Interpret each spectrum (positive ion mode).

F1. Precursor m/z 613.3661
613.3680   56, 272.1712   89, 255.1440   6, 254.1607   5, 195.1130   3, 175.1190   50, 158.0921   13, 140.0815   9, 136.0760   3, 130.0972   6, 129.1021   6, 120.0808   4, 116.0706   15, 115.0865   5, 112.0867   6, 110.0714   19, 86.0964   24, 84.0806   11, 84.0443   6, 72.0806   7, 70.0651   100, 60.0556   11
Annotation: Ion formula probably C27H49N8O8+. Retention 3.3 min.
Peak assignments: m/z 613.3680 precursor; m/z 272.1712 C11H22N5O3+; m/z 254.1607 C11H20N5O2+; m/z 175.1190 C6H15N4O2+; m/z 158.0921 C6H12N3O2+; m/z 140.0815 C6H10N3O+; m/z 130.0972 C5H12N3O+; m/z 129.1021 C6H13N2O+; m/z 116.0706 C5H10NO2+; m/z 115.0865 C5H11N2O+; m/z 112.0867 C5H10N3+; m/z 110.0714 C5H8N3+; m/z 86.0964 C5H12N+; m/z 84.0806 C5H10N+; m/z 84.0443 C4H6NO+; m/z 72.0806 C4H10N+; m/z 70.0651 C4H8N+

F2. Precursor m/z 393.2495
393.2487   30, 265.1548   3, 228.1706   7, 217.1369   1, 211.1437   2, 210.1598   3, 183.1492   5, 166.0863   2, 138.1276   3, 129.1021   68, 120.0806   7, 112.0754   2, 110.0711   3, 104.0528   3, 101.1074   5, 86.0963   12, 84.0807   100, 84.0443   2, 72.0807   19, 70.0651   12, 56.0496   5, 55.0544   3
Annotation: [M+H]+ of C20H32N4O4; probably Val-Lys-Phe, CC(C)C(N)C(=O)NC(CCCCN)C(=O)NC(Cc1ccccc1)C(=O)O or a near isomer. Class: Polypeptides. Retention 3.3 min.
Peak assignments: m/z 393.2487 precursor; m/z 228.1706 C11H22N3O2+; m/z 183.1492 C10H19N2O+; m/z 129.1021 C6H13N2O+; m/z 120.0806 C8H10N+; m/z 101.1074 C5H13N2+; m/z 86.0963 C5H12N+; m/z 84.0807 C5H10N+; m/z 72.0807 C4H10N+; m/z 70.0651 C4H8N+; m/z 56.0496 C3H6N+
Possible structures for C20H32N4O4 [M+H]+ (probability): Val-Lys-Phe, CC(C)C(N)C(=O)NC(CCCCN)C(=O)NC(Cc1ccccc1)C(=O)O, p=0.72; something else, p=0.28

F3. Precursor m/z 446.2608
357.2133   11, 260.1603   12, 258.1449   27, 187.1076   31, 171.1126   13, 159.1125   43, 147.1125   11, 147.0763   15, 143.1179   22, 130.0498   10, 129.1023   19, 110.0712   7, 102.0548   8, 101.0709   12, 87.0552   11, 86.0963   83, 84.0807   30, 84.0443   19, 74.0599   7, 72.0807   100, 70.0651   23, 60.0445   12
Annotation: Likely formula C19H35N5O7 ([M+H]+, ion C19H36N5O7+). This scan alone may not settle the call. Retention 3.3 min.
Peak assignments: m/z 357.2133 C16H29N4O5+ (loss of C3H7NO2); m/z 260.1603 C11H22N3O4+; m/z 258.1449 C11H20N3O4+; m/z 187.1076 C8H15N2O3+; m/z 171.1126 C8H15N2O2+; m/z 159.1125 C7H15N2O2+; m/z 147.1125 C6H15N2O2+; m/z 147.0763 C5H11N2O3+; m/z 143.1179 C7H15N2O+; m/z 130.0498 C5H8NO3+; m/z 129.1023 C6H13N2O+; m/z 110.0712 C5H8N3+; m/z 102.0548 C4H8NO2+; m/z 101.0709 C4H9N2O+; m/z 87.0552 C3H7N2O+; m/z 86.0963 C5H12N+; m/z 84.0807 C5H10N+; m/z 84.0443 C4H6NO+; m/z 74.0599 C3H8NO+; m/z 72.0807 C4H10N+; m/z 70.0651 C4H8N+; m/z 60.0445 C2H6NO+

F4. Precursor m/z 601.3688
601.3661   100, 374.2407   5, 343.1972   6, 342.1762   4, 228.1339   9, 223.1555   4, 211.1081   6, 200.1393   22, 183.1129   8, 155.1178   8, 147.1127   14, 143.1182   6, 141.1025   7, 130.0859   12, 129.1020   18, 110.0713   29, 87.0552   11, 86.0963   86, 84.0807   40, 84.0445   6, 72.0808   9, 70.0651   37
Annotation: Likely formula C26H48N8O8 ([M+H]+, ion C26H49N8O8+). Retention 3.3 min.
Peak assignments: m/z 601.3661 precursor; m/z 343.1972 C15H27N4O5+; m/z 342.1762 C14H24N5O5+; m/z 228.1339 C10H18N3O3+; m/z 223.1555 C11H19N4O+; m/z 211.1081 C10H15N2O3+; m/z 200.1393 C9H18N3O2+; m/z 183.1129 C9H15N2O2+; m/z 155.1178 C8H15N2O+; m/z 147.1127 C6H15N2O2+; m/z 143.1182 C7H15N2O+; m/z 141.1025 C7H13N2O+; m/z 130.0859 C6H12NO2+; m/z 129.1020 C6H13N2O+; m/z 110.0713 C5H8N3+; m/z 87.0552 C3H7N2O+; m/z 86.0963 C5H12N+; m/z 84.0807 C5H10N+; m/z 84.0445 C4H6NO+; m/z 72.0808 C4H10N+; m/z 70.0651 C4H8N+

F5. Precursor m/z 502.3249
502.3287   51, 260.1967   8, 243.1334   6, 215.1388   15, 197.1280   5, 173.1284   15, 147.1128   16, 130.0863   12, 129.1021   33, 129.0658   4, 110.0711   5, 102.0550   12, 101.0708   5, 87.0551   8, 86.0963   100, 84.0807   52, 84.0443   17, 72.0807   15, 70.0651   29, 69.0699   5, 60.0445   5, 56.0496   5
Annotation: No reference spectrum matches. Ranked ion formulas (unconfirmed): C28H44N3O5+ 0.25. By mass alone: 173.1284 C8H17N2O2+, 147.1128 C6H15N2O2+, 130.0863 C6H12NO2+, 129.1021 C6H13N2O+, 110.0711 C5H8N3+, 102.0550 C4H8NO2+, 87.0551 C3H7N2O+, 86.0963 C5H12N+, 84.0807 C5H10N+, 84.0443 C4H6NO+, 72.0807 C4H10N+, 70.0651 C4H8N+. Often a marker: 86.0963 (leucine or isoleucine immonium), 84.0807 (lysine or pipecolate immonium), 84.0443 (glutamate or glutamine fragment); isomers are possible. Retention 3.3 min.

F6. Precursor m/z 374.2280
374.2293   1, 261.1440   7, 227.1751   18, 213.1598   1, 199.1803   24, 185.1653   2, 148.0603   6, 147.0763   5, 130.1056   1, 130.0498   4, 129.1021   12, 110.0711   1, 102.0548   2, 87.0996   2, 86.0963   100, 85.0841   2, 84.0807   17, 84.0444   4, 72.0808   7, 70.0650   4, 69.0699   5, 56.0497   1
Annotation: [M+H]+ of C17H31N3O6; a weak lead is Ile-Ile-Glu, CCC(C)C(N)C(=O)NC(C(=O)NC(CCC(=O)O)C(=O)O)C(C)CC or something close to it. Retention 3.4 min.
Peak assignments: m/z 374.2293 precursor; m/z 261.1440 C11H21N2O5+; m/z 227.1751 C12H23N2O2+; m/z 199.1803 C11H23N2O+; m/z 148.0603 C5H10NO4+; m/z 147.0763 C5H11N2O3+; m/z 130.0498 C5H8NO3+; m/z 129.1021 C6H13N2O+; m/z 86.0963 C5H12N+; m/z 84.0807 C5H10N+; m/z 72.0808 C4H10N+; m/z 69.0699 C5H9+
Possible structures for C17H31N3O6 [M+H]+ (probability): Ile-Ile-Glu, CCC(C)C(N)C(=O)NC(C(=O)NC(CCC(=O)O)C(=O)O)C(C)CC, p=0.17; Leu-Leu-Glu, CC(C)CC(N)C(=O)NC(CC(C)C)C(=O)NC(CCC(=O)O)C(=O)O, p=0.10; Ile-Leu-Glu, CCC(C)C(N)C(=O)NC(CC(C)C)C(=O)NC(CCC(=O)O)C(=O)O, p=0.07; Leu-Ile-Glu, CCC(C)C(NC(=O)C(N)CC(C)C)C(=O)NC(CCC(=O)O)C(=O)O, p=0.05; something else, p=0.61

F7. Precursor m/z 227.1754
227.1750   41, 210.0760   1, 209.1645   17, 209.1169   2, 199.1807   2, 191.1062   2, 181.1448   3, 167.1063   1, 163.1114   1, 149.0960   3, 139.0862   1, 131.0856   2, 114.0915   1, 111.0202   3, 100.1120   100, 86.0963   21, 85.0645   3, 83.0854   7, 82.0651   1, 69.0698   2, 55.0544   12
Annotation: Ion formula probably C12H23N2O2+. Retention 3.4 min.
Peak assignments: m/z 227.1750 precursor; m/z 209.1645 C12H21N2O+ (loss of H2O); m/z 100.1120 C6H14N+; m/z 86.0963 C5H12N+; m/z 83.0854 C6H11+; m/z 55.0544 C4H7+

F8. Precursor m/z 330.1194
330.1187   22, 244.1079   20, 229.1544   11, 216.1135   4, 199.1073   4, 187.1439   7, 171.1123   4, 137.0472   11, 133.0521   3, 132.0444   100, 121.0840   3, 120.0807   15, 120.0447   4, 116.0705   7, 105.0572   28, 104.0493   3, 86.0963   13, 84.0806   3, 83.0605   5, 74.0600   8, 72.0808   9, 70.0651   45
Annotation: Likely formula C15H15N5O4 ([M+H]+, ion C15H16N5O4+). Retention 3.4 min.
Peak assignments: m/z 330.1187 precursor; m/z 244.1079 C13H14N3O2+ (loss of C2H2N2O2); m/z 216.1135 C12H14N3O+; m/z 137.0472 C7H7NO2+•; m/z 132.0444 C8H6NO+; m/z 120.0807 C8H10N+; m/z 120.0447 C7H6NO+; m/z 116.0705 C5H10NO2+; m/z 105.0572 C7H7N+•; m/z 83.0605 C4H7N2+; m/z 74.0600 C3H8NO+; m/z 72.0808 C4H10N+; m/z 70.0651 C4H8N+

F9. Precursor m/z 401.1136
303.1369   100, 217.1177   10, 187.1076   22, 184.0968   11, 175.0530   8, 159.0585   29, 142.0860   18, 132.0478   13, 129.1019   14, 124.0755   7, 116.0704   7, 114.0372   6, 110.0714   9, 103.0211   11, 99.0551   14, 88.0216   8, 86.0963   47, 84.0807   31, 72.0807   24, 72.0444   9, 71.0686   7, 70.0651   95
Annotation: [M+H]+ of C13H25N2O8PS; best candidate, uncertain: S-acetylphosphopantotheine, CC(=O)SCCNC(=O)CCNC(=O)C(O)C(C)(C)COP(=O)(O)O. Class: Carboxylic acids and derivatives. Retention 3.4 min.
Peak assignments: m/z 303.1369 C13H23N2O4S+ (loss of H3PO4); m/z 187.1076 C8H15N2O3+; m/z 184.0968 C9H14NO3+; m/z 175.0530 C6H11N2O2S+; m/z 159.0585 C6H11N2OS+; m/z 142.0860 C7H12NO2+; m/z 132.0478 C5H10NOS+; m/z 129.1019 C6H13N2O+; m/z 124.0755 C7H10NO+; m/z 116.0704 C5H10NO2+; m/z 114.0372 C5H8NS+; m/z 103.0211 C4H7OS+; m/z 99.0551 C4H7N2O+; m/z 88.0216 C3H6NS+; m/z 86.0963 C5H12N+; m/z 84.0807 C5H10N+; m/z 72.0807 C4H10N+; m/z 72.0444 C3H6NO+; m/z 70.0651 C4H8N+
Possible structures for C13H25N2O8PS [M+H]+ (probability): S-acetylphosphopantotheine, CC(=O)SCCNC(=O)CCNC(=O)C(O)C(C)(C)COP(=O)(O)O, p=0.56; something else, p=0.44

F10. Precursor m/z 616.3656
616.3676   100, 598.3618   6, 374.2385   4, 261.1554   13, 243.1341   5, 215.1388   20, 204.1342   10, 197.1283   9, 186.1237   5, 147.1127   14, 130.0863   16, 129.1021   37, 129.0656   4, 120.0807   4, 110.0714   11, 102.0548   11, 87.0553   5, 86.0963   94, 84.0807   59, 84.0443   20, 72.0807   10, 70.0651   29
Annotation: Likely formula C27H49N7O9 ([M+H]+, ion C27H50N7O9+). Retention 3.4 min.
Peak assignments: m/z 616.3676 precursor; m/z 374.2385 C16H32N5O5+; m/z 261.1554 C10H21N4O4+; m/z 215.1388 C10H19N2O3+; m/z 204.1342 C8H18N3O3+; m/z 197.1283 C10H17N2O2+; m/z 186.1237 C8H16N3O2+; m/z 147.1127 C6H15N2O2+; m/z 130.0863 C6H12NO2+; m/z 129.1021 C6H13N2O+; m/z 129.0656 C5H9N2O2+; m/z 120.0807 C8H10N+; m/z 110.0714 C5H8N3+; m/z 102.0548 C4H8NO2+; m/z 87.0553 C3H7N2O+; m/z 86.0963 C5H12N+; m/z 84.0807 C5H10N+; m/z 84.0443 C4H6NO+; m/z 72.0807 C4H10N+; m/z 70.0651 C4H8N+

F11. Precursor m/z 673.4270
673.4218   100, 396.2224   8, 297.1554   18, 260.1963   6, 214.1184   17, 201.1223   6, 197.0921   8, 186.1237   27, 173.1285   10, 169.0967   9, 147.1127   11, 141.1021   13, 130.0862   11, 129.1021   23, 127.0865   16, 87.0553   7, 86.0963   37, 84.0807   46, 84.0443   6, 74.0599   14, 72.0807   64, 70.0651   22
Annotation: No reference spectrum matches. Ranked ion formulas (unconfirmed): C35H57N6O7+ 0.12. By mass alone: 173.1285 C8H17N2O2+, 169.0967 C8H13N2O2+, 147.1127 C6H15N2O2+, 141.1021 C7H13N2O+, 130.0862 C6H12NO2+, 129.1021 C6H13N2O+, 127.0865 C6H11N2O+, 87.0553 C3H7N2O+, 86.0963 C5H12N+, 84.0807 C5H10N+, 84.0443 C4H6NO+, 74.0599 C3H8NO+, 72.0807 C4H10N+, 70.0651 C4H8N+. Often a marker: 86.0963 (leucine or isoleucine immonium), 84.0807 (lysine or pipecolate immonium), 70.0651 (proline immonium); isomers are possible. Retention 3.5 min.

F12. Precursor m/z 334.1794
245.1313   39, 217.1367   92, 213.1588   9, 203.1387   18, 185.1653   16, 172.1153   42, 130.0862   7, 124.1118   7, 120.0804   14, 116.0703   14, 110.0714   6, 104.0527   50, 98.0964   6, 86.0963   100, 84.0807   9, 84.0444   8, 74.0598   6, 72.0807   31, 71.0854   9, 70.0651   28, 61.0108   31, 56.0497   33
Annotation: [M+H]+ of C14H27N3O4S; a weak lead is Met-Leu-Ala, CSCCC(N)C(=O)NC(CC(C)C)C(=O)NC(C)C(=O)O or something close to it. Retention 3.5 min.
Peak assignments: m/z 245.1313 C11H21N2O2S+ (loss of C3H7NO2); m/z 217.1367 C10H21N2OS+; m/z 213.1588 C11H21N2O2+; m/z 203.1387 C9H19N2O3+; m/z 185.1653 C10H21N2O+; m/z 172.1153 C9H18NS+; m/z 130.0862 C6H12NO2+; m/z 124.1118 C8H14N+; m/z 120.0804 C8H10N+; m/z 116.0703 C5H10NO2+; m/z 110.0714 C5H8N3+; m/z 104.0527 C4H10NS+; m/z 98.0964 C6H12N+; m/z 86.0963 C5H12N+; m/z 84.0807 C5H10N+; m/z 84.0444 C4H6NO+; m/z 74.0598 C3H8NO+; m/z 72.0807 C4H10N+; m/z 71.0854 C5H11+; m/z 70.0651 C4H8N+; m/z 61.0108 C2H5S+; m/z 56.0497 C3H6N+
Possible structures for C14H27N3O4S [M+H]+ (probability): Met-Leu-Ala, CSCCC(N)C(=O)NC(CC(C)C)C(=O)NC(C)C(=O)O, p=0.13; Met-Ile-Ala, CCC(C)C(NC(=O)C(N)CCSC)C(=O)NC(C)C(=O)O, p=0.09; something else, p=0.78

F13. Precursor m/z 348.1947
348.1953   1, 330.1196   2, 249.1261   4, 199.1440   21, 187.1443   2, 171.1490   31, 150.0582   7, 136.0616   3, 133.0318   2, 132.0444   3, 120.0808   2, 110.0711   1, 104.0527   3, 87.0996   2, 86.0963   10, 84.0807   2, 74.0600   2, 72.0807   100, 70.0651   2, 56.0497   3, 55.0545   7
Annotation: [M+H]+ of C15H29N3O4S; a weak lead is Val-Val-Met, CSCCC(NC(=O)C(NC(=O)C(N)C(C)C)C(C)C)C(=O)O or something close to it. Retention 3.5 min.
Peak assignments: m/z 348.1953 precursor; m/z 199.1440 C10H19N2O2+; m/z 171.1490 C9H19N2O+; m/z 150.0582 C5H12NO2S+; m/z 86.0963 C5H12N+; m/z 72.0807 C4H10N+; m/z 55.0545 C4H7+
Possible structures for C15H29N3O4S [M+H]+ (probability): Val-Val-Met, CSCCC(NC(=O)C(NC(=O)C(N)C(C)C)C(C)C)C(=O)O, p=0.55; something else, p=0.45

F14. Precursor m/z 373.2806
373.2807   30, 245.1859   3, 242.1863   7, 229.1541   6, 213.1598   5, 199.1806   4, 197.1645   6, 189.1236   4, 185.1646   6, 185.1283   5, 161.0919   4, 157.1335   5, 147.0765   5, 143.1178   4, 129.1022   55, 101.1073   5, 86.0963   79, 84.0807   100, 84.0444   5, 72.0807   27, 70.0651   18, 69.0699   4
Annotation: [M+H]+ of C18H36N4O4; a weak lead is Leu-Lys-Leu, CC(C)CC(N)C(=O)NC(CCCCN)C(=O)NC(CC(C)C)C(=O)O or something close to it. Retention 3.5 min.
Peak assignments: m/z 373.2807 precursor; m/z 242.1863 C12H24N3O2+; m/z 229.1541 C11H21N2O3+; m/z 213.1598 C11H21N2O2+; m/z 197.1645 C11H21N2O+; m/z 185.1646 C10H21N2O+; m/z 185.1283 C9H17N2O2+; m/z 161.0919 C6H13N2O3+; m/z 157.1335 C8H17N2O+; m/z 147.0765 C5H11N2O3+; m/z 129.1022 C6H13N2O+; m/z 101.1073 C5H13N2+; m/z 86.0963 C5H12N+; m/z 84.0807 C5H10N+; m/z 84.0444 C4H6NO+; m/z 72.0807 C4H10N+; m/z 70.0651 C4H8N+

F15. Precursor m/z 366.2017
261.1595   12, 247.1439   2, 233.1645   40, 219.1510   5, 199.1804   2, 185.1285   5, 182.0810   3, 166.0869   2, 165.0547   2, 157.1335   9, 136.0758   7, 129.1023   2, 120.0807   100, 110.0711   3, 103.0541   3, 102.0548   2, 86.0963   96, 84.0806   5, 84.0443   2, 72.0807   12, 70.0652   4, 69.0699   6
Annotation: [M+H]+ of C18H27N3O5; a weak lead is Phe-Leu-Ser, CC(C)CC(NC(=O)C(N)Cc1ccccc1)C(=O)NC(CO)C(=O)O or something close to it. Class: Polypeptides. Retention 3.5 min.
Peak assignments: m/z 261.1595 C15H21N2O2+; m/z 233.1645 C14H21N2O+; m/z 185.1285 C9H17N2O2+; m/z 157.1335 C8H17N2O+; m/z 136.0758 C8H10NO+; m/z 120.0807 C8H10N+; m/z 86.0963 C5H12N+; m/z 84.0806 C5H10N+; m/z 72.0807 C4H10N+; m/z 70.0652 C4H8N+; m/z 69.0699 C5H9+
Possible structures for C18H27N3O5 [M+H]+ (probability): Phe-Ile-Ser, CCC(C)C(NC(=O)C(N)Cc1ccccc1)C(=O)NC(CO)C(=O)O, p=0.17; Phe-Leu-Ser, CC(C)CC(NC(=O)C(N)Cc1ccccc1)C(=O)NC(CO)C(=O)O, p=0.17; Leu-Phe-Ser, CC(C)CC(N)C(=O)NC(Cc1ccccc1)C(=O)NC(CO)C(=O)O, p=0.03; something else, p=0.63

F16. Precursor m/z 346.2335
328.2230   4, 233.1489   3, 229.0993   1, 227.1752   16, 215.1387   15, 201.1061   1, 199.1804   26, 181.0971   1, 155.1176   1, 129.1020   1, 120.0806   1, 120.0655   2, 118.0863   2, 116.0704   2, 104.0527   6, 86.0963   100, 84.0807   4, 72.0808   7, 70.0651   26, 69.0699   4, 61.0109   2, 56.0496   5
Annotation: [M+H]+ of C16H31N3O5; a weak lead is Leu-Leu-Thr, CC(C)CC(N)C(=O)NC(CC(C)C)C(=O)NC(C(=O)O)C(C)O or something close to it. Class: Polypeptides. Retention 3.5 min.
Peak assignments: m/z 328.2230 C16H30N3O4+ (loss of H2O); m/z 227.1752 C12H23N2O2+; m/z 215.1387 C10H19N2O3+; m/z 199.1804 C11H23N2O+; m/z 86.0963 C5H12N+; m/z 84.0807 C5H10N+; m/z 72.0808 C4H10N+; m/z 70.0651 C4H8N+; m/z 69.0699 C5H9+; m/z 56.0496 C3H6N+

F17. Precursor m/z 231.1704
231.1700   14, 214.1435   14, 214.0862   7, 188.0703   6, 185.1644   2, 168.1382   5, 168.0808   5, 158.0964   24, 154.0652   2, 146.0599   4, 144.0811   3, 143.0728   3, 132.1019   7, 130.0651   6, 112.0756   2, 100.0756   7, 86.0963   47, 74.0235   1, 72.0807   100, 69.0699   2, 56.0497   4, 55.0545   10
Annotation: Likely formula C11H22N2O3 ([M+H]+, ion C11H23N2O3+). Class: Carboxylic acids and derivatives. Retention 3.5 min.
Peak assignments: m/z 231.1700 precursor; m/z 214.1435 C11H20NO3+ (loss of NH3); m/z 168.1382 C10H18NO+ (loss of CH5NO2); m/z 132.1019 C6H14NO2+ (loss of C5H9NO); m/z 100.0756 C5H10NO+; m/z 86.0963 C5H12N+; m/z 72.0807 C4H10N+; m/z 56.0497 C3H6N+; m/z 55.0545 C4H7+
Possible structures for C11H22N2O3 [M+H]+ (probability): Valylleucine, CC(C)CC(NC(=O)C(N)C(C)C)C(=O)O, p=0.20; ValylIsoleucine, CCC(C)C(NC(=O)C(N)C(C)C)C(=O)O, p=0.08; 2-(5-aminopentanoylamino)-4-methylpentanoic acid, CC(C)CC(NC(=O)CCCCN)C(=O)O, p=0.05; something else, p=0.67

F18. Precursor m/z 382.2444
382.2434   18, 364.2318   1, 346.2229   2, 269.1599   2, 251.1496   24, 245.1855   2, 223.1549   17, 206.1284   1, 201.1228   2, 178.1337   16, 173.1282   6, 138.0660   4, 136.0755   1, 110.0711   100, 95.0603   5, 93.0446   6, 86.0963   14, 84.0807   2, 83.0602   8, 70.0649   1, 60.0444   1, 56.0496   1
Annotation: [M+H]+ of C18H31N5O4; a weak lead is CCC(C)C(N)C(=O)NC(Cc1cnc[nH]1)C(=O)NC(CC(C)C)C(=O)O or something close to it. Class: Polypeptides. Retention 3.5 min.
Peak assignments: m/z 382.2434 precursor; m/z 251.1496 C12H19N4O2+; m/z 223.1549 C11H19N4O+; m/z 178.1337 C10H16N3+; m/z 173.1282 C8H17N2O2+; m/z 110.0711 C5H8N3+; m/z 95.0603 C5H7N2+; m/z 93.0446 C5H5N2+; m/z 86.0963 C5H12N+; m/z 83.0602 C4H7N2+
Possible structures for C18H31N5O4 [M+H]+ (probability): CC(C)CC(N)C(=O)NC(Cc1cnc[nH]1)C(=O)NC(CC(C)C)C(=O)O, p=0.15; CCC(C)C(NC(=O)C(Cc1cnc[nH]1)NC(=O)C(N)CC(C)C)C(=O)O, p=0.09; CCC(C)C(N)C(=O)NC(Cc1cnc[nH]1)C(=O)NC(CC(C)C)C(=O)O, p=0.05; CCC(C)C(N)C(=O)NC(Cc1cnc[nH]1)C(=O)NC(C(=O)O)C(C)CC, p=0.04; something else, p=0.67

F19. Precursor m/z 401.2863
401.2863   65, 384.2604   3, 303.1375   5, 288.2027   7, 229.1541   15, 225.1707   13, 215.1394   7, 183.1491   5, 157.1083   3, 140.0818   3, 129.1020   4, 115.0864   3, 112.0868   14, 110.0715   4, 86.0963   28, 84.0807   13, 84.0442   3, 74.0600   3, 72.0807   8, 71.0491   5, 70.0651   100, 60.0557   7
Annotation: Likely formula C18H36N6O4 ([M+H]+, ion C18H37N6O4+). Class: Polypeptides. Retention 3.5 min.
Peak assignments: m/z 401.2863 precursor; m/z 288.2027 C12H26N5O3+; m/z 229.1541 C11H21N2O3+; m/z 225.1707 C11H21N4O+; m/z 215.1394 C10H19N2O3+; m/z 183.1491 C10H19N2O+; m/z 129.1020 C6H13N2O+; m/z 112.0868 C5H10N3+; m/z 86.0963 C5H12N+; m/z 84.0807 C5H10N+; m/z 72.0807 C4H10N+; m/z 71.0491 C4H7O+; m/z 70.0651 C4H8N+
Possible structures for C18H36N6O4 [M+H]+ (probability): Arg-Ile-Ile, CCC(C)C(NC(=O)C(NC(=O)C(N)CCCN=C(N)N)C(C)CC)C(=O)O, p=0.08; Arg-Ile-Leu, CCC(C)C(NC(=O)C(N)CCCN=C(N)N)C(=O)NC(CC(C)C)C(=O)O, p=0.04; Arg-Leu-Ile, CCC(C)C(NC(=O)C(CC(C)C)NC(=O)C(N)CCCN=C(N)N)C(=O)O, p=0.04; something else, p=0.84

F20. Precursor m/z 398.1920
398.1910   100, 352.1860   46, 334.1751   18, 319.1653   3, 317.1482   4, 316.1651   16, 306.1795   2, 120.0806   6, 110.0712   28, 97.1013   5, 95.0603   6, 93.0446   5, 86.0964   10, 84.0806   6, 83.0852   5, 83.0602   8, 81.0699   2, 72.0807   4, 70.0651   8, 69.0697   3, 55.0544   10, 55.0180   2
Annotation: Ion formula probably C18H28N3O7+. Retention 3.6 min.
Peak assignments: m/z 398.1910 precursor; m/z 352.1860 C17H26N3O5+ (loss of CH2O2); m/z 334.1751 C17H24N3O4+ (loss of CH2O2 + H2O); m/z 319.1653 C17H23N2O4+ (loss of CH5NO3); m/z 317.1482 C17H21N2O4+ (loss of CH7NO3); m/z 316.1651 C17H22N3O3+ (loss of CH6O4); m/z 120.0806 C8H10N+; m/z 110.0712 C5H8N3+; m/z 97.1013 C7H13+; m/z 95.0603 C5H7N2+; m/z 93.0446 C5H5N2+; m/z 86.0964 C5H12N+; m/z 84.0806 C5H10N+; m/z 83.0852 C6H11+; m/z 83.0602 C4H7N2+; m/z 81.0699 C6H9+; m/z 72.0807 C4H10N+; m/z 70.0651 C4H8N+; m/z 69.0697 C5H9+; m/z 55.0544 C4H7+; m/z 55.0180 C3H3O+

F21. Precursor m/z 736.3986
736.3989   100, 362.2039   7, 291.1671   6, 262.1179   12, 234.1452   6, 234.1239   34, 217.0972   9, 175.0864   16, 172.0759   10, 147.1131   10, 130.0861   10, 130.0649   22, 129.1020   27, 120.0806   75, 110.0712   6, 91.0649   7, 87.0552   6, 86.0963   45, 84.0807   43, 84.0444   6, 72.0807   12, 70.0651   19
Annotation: Likely formula C33H53N9O10 ([M+H]+, ion C33H54N9O10+). Class: Polypeptides. Retention 3.6 min.
Peak assignments: m/z 736.3989 precursor; m/z 291.1671 C12H19N8O+; m/z 262.1179 C13H16N3O3+; m/z 234.1239 C12H16N3O2+; m/z 217.0972 C12H13N2O2+; m/z 175.0864 C10H11N2O+; m/z 172.0759 C11H10NO+; m/z 147.1131 C6H15N2O2+; m/z 130.0861 C6H12NO2+; m/z 130.0649 C9H8N+; m/z 129.1020 C6H13N2O+; m/z 120.0806 C8H10N+; m/z 110.0712 C5H8N3+; m/z 87.0552 C3H7N2O+; m/z 86.0963 C5H12N+; m/z 84.0807 C5H10N+; m/z 84.0444 C4H6NO+; m/z 72.0807 C4H10N+; m/z 70.0651 C4H8N+
Possible structures for C33H53N9O10 [M+H]+ (probability): CC(C)CC(NC(=O)C(Cc1ccccc1)NC(=O)C(N)CC(N)=O)C(=O)NC(C)C(=O)NCC(=O)NC(CO)C(=O)NC(CCCCN)C(=O)O (in silico), p=0.16; something else, p=0.84

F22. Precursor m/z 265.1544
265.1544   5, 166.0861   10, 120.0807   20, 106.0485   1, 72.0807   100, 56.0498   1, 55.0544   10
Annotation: [M+H]+ of C14H20N2O3; probably Valylphenylalanine, CC(C)C(N)C(=O)NC(Cc1ccccc1)C(=O)O or a near isomer. Class: Carboxylic acids and derivatives. Retention 3.6 min.
Peak assignments: m/z 265.1544 precursor; m/z 166.0861 C9H12NO2+ (loss of C5H9NO); m/z 120.0807 C8H10N+; m/z 72.0807 C4H10N+; m/z 55.0544 C4H7+
Possible structures for C14H20N2O3 [M+H]+ (probability): Valylphenylalanine, CC(C)C(N)C(=O)NC(Cc1ccccc1)C(=O)O, p=0.77; something else, p=0.23

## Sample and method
Source: Mus musculus
Instrument: Q Exactive
Study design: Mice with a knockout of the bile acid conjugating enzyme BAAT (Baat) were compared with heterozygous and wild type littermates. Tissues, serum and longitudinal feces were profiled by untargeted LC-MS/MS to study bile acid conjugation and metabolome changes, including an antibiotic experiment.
Material: feces
Genotype: wild type
Extract: 70% methanol
Data set: BAAT knockout mouse metabolome
MassIVE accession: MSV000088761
